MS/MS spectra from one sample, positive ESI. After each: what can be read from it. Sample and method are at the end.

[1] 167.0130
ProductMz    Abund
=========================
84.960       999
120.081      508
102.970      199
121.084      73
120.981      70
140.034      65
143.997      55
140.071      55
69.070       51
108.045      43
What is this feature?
Probably not a sample metabolite as such: calcium adduct ion, CaC5H7N2O2+. Eluted at 0.8 min.

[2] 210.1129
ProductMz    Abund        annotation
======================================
164.107      999          C10H14NO+ (loss of CH2O2)
210.113      769          C11H16NO3+ (precursor)
193.098      559
193.134      351
175.087      305
147.092      297
163.087      188
126.055      178          C6H8NO2+ (loss of C5H8O)
165.103      176
87.044       172          C4H7O2+
110.060      169          C6H8NO+
166.050      162          C8H8NO3+ (loss of C3H8)
120.081      155          C8H10N+ (loss of C3H6O3)
151.087      154
164.070      153          C9H10NO2+ (loss of C2H6O)
133.076      148
136.076      143          C8H10NO+ (loss of C3H6O2)
183.077      142
192.102      133          C11H14NO2+ (loss of H2O)
193.109      130
165.111      127
89.060       127
70.065       122          C4H8N+
148.112      118          C10H14N+ (loss of CH2O3)
146.097      115          C10H12N+ (loss of CH2O2 + H2O)
166.087      114          C9H12NO2+ (loss of C2H4O)
194.081      114          C10H12NO3+ (loss of CH4)
84.081       111          C5H10N+
Which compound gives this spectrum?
C11H16NO3+; most likely C11H15NO3 as [M+H]+. No structure assigned. Eluted at 0.5 min.
Ranked candidates for C11H15NO3 [M+H]+: p-Lactophenetide, CCOc1ccc(NC(=O)C(C)O)cc1 (0.25); other (0.75)

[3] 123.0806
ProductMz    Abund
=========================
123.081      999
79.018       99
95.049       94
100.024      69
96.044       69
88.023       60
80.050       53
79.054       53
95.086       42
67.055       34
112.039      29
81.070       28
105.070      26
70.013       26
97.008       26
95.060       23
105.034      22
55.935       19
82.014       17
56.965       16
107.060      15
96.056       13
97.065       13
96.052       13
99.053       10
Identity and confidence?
C8H11O+; most likely C8H10O as [M+H]+. No structure assigned. Eluted at 0.9 min.

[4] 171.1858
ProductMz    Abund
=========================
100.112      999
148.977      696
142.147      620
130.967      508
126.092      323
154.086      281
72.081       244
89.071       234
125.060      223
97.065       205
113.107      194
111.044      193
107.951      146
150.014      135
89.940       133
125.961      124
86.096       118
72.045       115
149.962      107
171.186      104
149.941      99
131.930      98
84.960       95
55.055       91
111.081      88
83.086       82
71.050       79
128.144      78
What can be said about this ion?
C10H23N2+; most likely C10H22N2 as [M+H]+. No structure assigned. Some main peaks are unassigned, so the spectrum may be mixed. Eluted at 0.9 min.

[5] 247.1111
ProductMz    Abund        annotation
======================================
116.071      999          C5H10NO2+
104.053      662          C4H10NS+
70.065       374          C4H8N+
86.097       274          C5H12N+
56.050       271          C3H6N+
247.110      189          C10H19N2O3S+ (precursor)
112.087      128
224.928      127
201.124      112          C9H17N2O3+ (loss of CH2S)
231.068      111
230.104      99
72.081       95           C4H10N+
107.049      92           C7H7O+
171.065      82
132.102      81           C6H14NO2+
61.011       80           C2H5S+
135.044      78           C8H7O2+
199.108      65           C9H15N2O3+ (loss of CH4S)
126.055      63           C6H8NO2+
121.065      59           C8H9O+
153.055      51           C8H9O3+ (loss of C2H10N2S)
84.081       47           C5H10N+
182.082      44           C9H12NO3+ (loss of CH7NS)
124.087      44
158.081      42           C7H12NO3+ (loss of C3H7NS)
144.081      41           C10H10N+
Identity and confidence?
Likely Methionylproline, CSCCC(N)C(=O)N1CCCC1C(=O)O or a close isomer (C10H18N2O3S, [M+H]+). Likely class: Carboxylic acids and derivatives. Eluted at 0.8 min.
Ranked candidates for C10H18N2O3S [M+H]+: Methionylproline, CSCCC(N)C(=O)N1CCCC1C(=O)O (0.74); other (0.26)

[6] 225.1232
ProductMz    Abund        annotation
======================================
152.071      999          C8H10NO2+ (loss of C3H7NO)
225.123      868          C11H17N2O3+ (precursor)
116.071      725          C5H10NO2+
84.045       397          C4H6NO+
70.065       324          C4H8N+
140.071      236          C7H10NO2+ (loss of C4H7NO)
85.029       193          C4H5O2+
123.044      192          C7H7O2+
179.118      191          C10H15N2O+ (loss of CH2O2)
134.061      185          C8H8NO+ (loss of C3H9NO2)
84.081       182          C5H10N+
180.066      181          C9H10NO3+ (loss of C2H7N)
161.107      144          C10H13N2+ (loss of CH2O2 + H2O)
122.097      141          C8H12N+
178.123      132
209.092      129          C10H13N2O3+ (loss of CH4)
181.098      127          C9H13N2O2+ (loss of C2H4O)
165.055      124          C9H9O3+ (loss of C2H8N2)
145.050      120
62.060       117          C2H8NO+
127.050      116          C5H7N2O2+ (loss of C6H10O)
90.977       114
136.076      113          C8H10NO+ (loss of C3H7NO2)
82.065       112          C5H8N+
153.074      110
207.113      100          C11H15N2O2+ (loss of H2O)
81.034       95           C5H5O+
180.102      94           C10H14NO2+ (loss of CH3NO)
Annotation?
C11H17N2O3+; most likely C11H16N2O3 as [M+H]+. No structure assigned. A better scan would help confirm this. Eluted at 0.7 min.

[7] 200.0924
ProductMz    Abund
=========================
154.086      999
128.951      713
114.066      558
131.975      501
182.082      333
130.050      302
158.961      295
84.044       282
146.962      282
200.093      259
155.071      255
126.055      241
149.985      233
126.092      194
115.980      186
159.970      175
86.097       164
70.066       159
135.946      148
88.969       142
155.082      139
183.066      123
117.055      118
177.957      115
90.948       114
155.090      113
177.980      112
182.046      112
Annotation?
Tentative composition C9H14NO4+. Eluted at 0.7 min.

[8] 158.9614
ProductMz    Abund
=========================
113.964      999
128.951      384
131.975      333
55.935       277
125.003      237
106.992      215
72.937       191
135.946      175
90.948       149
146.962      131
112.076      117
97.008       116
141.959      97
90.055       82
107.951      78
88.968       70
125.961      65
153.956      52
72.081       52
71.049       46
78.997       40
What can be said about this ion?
Likely inorganic or metal-containing ion. Eluted at 0.9 min.

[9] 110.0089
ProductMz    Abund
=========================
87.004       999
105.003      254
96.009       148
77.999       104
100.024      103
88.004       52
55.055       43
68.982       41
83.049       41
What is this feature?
Probably not a sample metabolite as such: magnesium adduct ion, MgC3H4NO2+. Eluted at 0.9 min.

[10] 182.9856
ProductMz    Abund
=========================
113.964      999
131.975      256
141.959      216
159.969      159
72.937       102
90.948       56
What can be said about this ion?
Likely inorganic or metal-containing ion. Eluted at 0.9 min.

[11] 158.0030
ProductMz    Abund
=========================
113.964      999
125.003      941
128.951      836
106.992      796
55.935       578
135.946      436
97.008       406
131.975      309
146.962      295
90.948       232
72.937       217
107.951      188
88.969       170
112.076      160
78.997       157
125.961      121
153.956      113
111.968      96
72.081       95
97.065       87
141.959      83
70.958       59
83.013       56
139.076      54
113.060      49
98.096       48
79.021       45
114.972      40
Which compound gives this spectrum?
Likely inorganic or metal-containing ion. Eluted at 0.8 min.

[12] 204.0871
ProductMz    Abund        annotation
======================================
130.050      999          C5H8NO3+ (loss of C3H6O2)
84.045       525          C4H6NO+
126.055      377          C6H8NO2+ (loss of C2H6O3)
148.061      321          C5H10NO4+ (loss of C3H4O)
144.066      287          C6H10NO3+ (loss of C2H4O2)
138.055      280          C7H8NO2+ (loss of CH6O3)
102.055      208          C4H8NO2+
186.076      157          C8H12NO4+ (loss of H2O)
158.118      130
186.059      94
98.060       86           C5H8NO+
60.045       84           C2H6NO+
96.044       84           C5H6NO+
131.053      62
57.034       62           C3H5O+
70.065       59           C4H8N+
168.066      48           C8H10NO3+ (loss of 2 H2O)
158.081      43           C7H12NO3+ (loss of CH2O2)
86.096       42           C5H12N+
140.071      41           C7H10NO2+ (loss of CH2O2 + H2O)
What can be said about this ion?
[M+H]+ of C8H13NO5; a weak lead is 2-(propanoylamino)pentanedioic acid, CCC(=O)NC(CCC(=O)O)C(=O)O or something close to it. Likely class: Carboxylic acids and derivatives. Eluted at 0.5 min.
Ranked candidates for C8H13NO5 [M+H]+: 2-(propanoylamino)pentanedioic acid, CCC(=O)NC(CCC(=O)O)C(=O)O (0.41); other (0.59)

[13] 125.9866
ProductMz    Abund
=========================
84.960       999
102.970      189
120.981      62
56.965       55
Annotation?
Probably not a sample metabolite as such: calcium adduct ion, CaC3H4NO2+. Eluted at 0.8 min.

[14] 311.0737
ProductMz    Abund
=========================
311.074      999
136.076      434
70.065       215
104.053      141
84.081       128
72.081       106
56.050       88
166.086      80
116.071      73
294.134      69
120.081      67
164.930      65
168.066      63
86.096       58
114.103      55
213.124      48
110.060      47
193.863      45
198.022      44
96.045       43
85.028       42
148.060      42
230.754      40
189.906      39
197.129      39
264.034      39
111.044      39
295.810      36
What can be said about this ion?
Fragments with one fitting formula: 168.066 C8H10NO3+, 136.076 C8H10NO+, 120.081 C8H10N+, 116.071 C5H10NO2+, 114.103 C5H12N3+, 111.044 C6H7O2+, 110.060 C6H8NO+, 96.045 C5H6NO+, 86.096 C5H12N+, 85.028 C4H5O2+, 84.081 C5H10N+, 72.081 C4H10N+, 70.065 C4H8N+, 56.050 C3H6N+. Eluted at 0.9 min.

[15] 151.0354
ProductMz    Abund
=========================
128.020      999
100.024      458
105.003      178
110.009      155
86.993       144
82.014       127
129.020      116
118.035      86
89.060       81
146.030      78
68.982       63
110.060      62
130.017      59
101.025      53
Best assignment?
Probably not a sample metabolite as such: magnesium adduct ion, MgC5H7N2O2+. Eluted at 0.8 min.
